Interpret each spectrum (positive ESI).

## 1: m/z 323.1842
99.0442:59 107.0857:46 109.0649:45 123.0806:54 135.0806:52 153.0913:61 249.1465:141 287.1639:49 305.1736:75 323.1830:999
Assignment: Precursor loses H2O to 305.1736, 2 H2O to 287.1639. Low-mass fragments fit 107.0857 C8H11+. Candidate ion formulas, none certain: C16H28NaO5+ (100% of fragment height). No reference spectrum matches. tR 2.6 min.

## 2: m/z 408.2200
83.0858:392[C6H11+] 125.0963:615 143.0706:497[C7H11O3+] 189.1118:423[C9H17O4+] 213.1124:999[C11H17O4+] 227.1279:519[C12H19O4+] 237.1603:473 245.1384:811[C12H21O5+] 251.1258:457 373.1867:885[C18H29O8+ (loss of H2O + NH3)]
Assignment: C18H34NO9+; most likely C18H30O9 as [M+NH4]+. No structure assigned. Estimated probability 0.79. tR 2.6 min.

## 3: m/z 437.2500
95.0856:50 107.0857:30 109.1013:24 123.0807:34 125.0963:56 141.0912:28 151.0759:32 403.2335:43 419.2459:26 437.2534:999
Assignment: Low-mass fragments fit 109.1013 C8H13+, 107.0857 C8H11+, 95.0856 C7H11+. No confident formula. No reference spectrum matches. tR 2.6 min.

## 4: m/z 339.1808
99.0442:999[C5H7O2+] 101.0600:629[C5H9O2+] 109.0650:726[C7H9O+] 111.0806:604[C7H11O+] 123.0807:775 125.0963:719 127.1119:713[C8H15O+] 135.0807:677 155.1069:666[C9H15O2+] 305.1750:573
Assignment: Composition C18H27O6+; not identified further. A better scan would help confirm this. Estimated probability 0.95. tR 2.5 min.

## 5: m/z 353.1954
93.0701:348[C7H9+] 95.0857:414[C7H11+] 99.0442:776[C5H7O2+] 107.0857:367[C8H11+] 109.0650:428[C7H9O+] 123.0806:389 125.0963:380 153.0913:885[C9H13O2+] 213.1123:354[C11H17O4+] 353.1942:999[C19H29O6+ precursor]
Assignment: C19H29O6+; most likely C19H28O6 as [M+H]+. No structure assigned. Estimated probability 0.85. tR 2.6 min.

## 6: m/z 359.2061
59.0497:563[C3H7O+] 69.0703:480[C5H9+] 71.0495:419[C4H7O+] 83.0858:681[C6H11+] 97.1013:514[C7H13+] 99.0442:458[C5H7O2+] 107.0856:633[C8H11+] 125.0963:999 143.0705:672[C7H11O3+] 143.1069:604[C8H15O2+]
Assignment: C18H31O7+; most likely C18H30O7 as [M+H]+. No structure assigned. Estimated probability 0.79. tR 2.6 min.

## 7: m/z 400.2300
93.0700:95[C7H9+] 97.0650:999[C6H9O+] 97.1013:207[C7H13+] 99.0442:142[C5H7O2+] 107.0857:124[C8H11+] 111.0806:187[C7H11O+] 125.0963:335 139.0756:385[C8H11O2+] 189.1124:285[C9H17O4+] 245.1385:623[C12H21O5+]
Assignment: Tentative composition C18H35NNaO7+. This ion alone may not settle the call. Estimated probability 0.86. tR 2.5 min.

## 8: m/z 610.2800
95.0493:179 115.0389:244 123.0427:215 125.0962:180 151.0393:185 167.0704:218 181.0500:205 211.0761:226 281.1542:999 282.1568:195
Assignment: Low-mass fragments fit 115.0389 C5H7O3+. Candidate ion formulas, none certain: C37H40NO7+ (95% of fragment height). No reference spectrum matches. tR 2.6 min.

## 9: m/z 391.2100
59.0497:109[C3H7O+] 83.0858:72[C6H11+] 99.0442:78[C5H7O2+] 111.0806:73[C7H11O+] 125.0963:96 143.0705:83[C7H11O3+] 149.0237:90[C8H5O3+] 213.1124:121[C11H17O4+] 373.1969:130 391.2117:999[C22H31O6+ precursor]
Assignment: Tentative composition C22H31O6+. A better scan would help confirm this. Estimated probability 0.61. tR 2.6 min.

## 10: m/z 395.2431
83.0858:591[C6H11+] 93.0700:419[C7H9+] 99.0442:588[C5H7O2+] 107.0856:509[C8H11+] 111.0805:465[C7H11O+] 125.0962:999 127.1119:524[C8H15O+] 231.1222:509[C11H19O5+] 359.2094:659 395.2436:756[C22H35O6+ precursor]
Assignment: C22H35O6+; most likely C22H34O6 as [M+H]+. No structure assigned. A better scan would help confirm this. Estimated probability 0.75. tR 2.6 min.

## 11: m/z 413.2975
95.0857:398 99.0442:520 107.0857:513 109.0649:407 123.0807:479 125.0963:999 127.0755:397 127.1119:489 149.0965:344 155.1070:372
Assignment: Low-mass fragments fit 107.0857 C8H11+, 95.0857 C7H11+. No confident formula. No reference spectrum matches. tR 2.5 min.

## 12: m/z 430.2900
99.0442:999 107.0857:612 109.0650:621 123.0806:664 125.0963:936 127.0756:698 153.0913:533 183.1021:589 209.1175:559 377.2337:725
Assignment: Low-mass fragments fit 107.0857 C8H11+. No confident formula. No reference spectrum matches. tR 2.6 min.

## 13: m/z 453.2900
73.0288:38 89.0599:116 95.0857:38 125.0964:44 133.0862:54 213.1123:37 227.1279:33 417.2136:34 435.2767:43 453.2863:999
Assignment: Low-mass fragments fit 95.0857 C7H11+, 89.0599 C4H9O2+, 73.0288 C3H5O2+. Often a marker: 89.0599 (polyethylene glycol unit); isomers are possible. Candidate ion formulas, none certain: C22H47O5P2+ (90% of fragment height). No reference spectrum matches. tR 2.6 min.

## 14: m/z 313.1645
81.0701:418[C6H9+] 95.0857:380[C7H11+] 97.0650:732[C6H9O+] 97.1013:599[C7H13+] 107.0857:399[C8H11+] 123.0806:518 125.0599:738[C7H9O2+] 125.0963:999 141.0912:359[C8H13O2+] 189.1125:704[C9H17O4+]
Assignment: Tentative composition C16H25O6+. Estimated probability 0.56. tR 2.6 min.

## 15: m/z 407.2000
111.0443:191[C6H7O2+] 125.0963:284 185.0811:182 189.1124:258 203.0915:170 227.1282:772 245.1385:318 251.1256:591 373.1863:469 407.2027:999[C16H28N6NaO5+ precursor]
Assignment: Tentative composition C16H28N6NaO5+. The call may need more than this one scan. Estimated probability 0.57. tR 2.6 min.

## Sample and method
Species: Homo sapiens
Instrument: Q Exactive
Sample: material: arm skin swab; method: C18 reverse phase, positive ESI, Q Exactive; time: day 8; extract: ethanol-water (9:1)
Accession: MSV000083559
